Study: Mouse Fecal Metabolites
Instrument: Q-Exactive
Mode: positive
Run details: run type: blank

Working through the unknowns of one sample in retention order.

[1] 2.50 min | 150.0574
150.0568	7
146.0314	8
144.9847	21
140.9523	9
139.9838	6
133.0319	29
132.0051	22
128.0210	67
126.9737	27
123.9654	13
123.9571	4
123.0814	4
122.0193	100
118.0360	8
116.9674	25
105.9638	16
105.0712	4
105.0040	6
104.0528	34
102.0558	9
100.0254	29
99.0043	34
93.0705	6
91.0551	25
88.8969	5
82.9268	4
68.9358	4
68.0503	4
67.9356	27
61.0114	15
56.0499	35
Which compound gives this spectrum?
Ion formula C5H12NO2S+; adduct and structure open. Some main peaks are unassigned, so the spectrum may be mixed.

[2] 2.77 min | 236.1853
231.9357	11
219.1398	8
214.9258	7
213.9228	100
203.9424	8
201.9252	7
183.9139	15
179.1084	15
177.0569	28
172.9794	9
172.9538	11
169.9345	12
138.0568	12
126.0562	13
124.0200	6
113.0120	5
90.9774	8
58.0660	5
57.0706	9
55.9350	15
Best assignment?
By mass alone: 58.0660 C3H8N+, 57.0706 C4H9+.

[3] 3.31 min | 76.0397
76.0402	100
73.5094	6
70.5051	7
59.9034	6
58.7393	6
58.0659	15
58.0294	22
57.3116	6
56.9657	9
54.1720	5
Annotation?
Ion formula probably C2H6NO2+. The call may need more than this one scan.
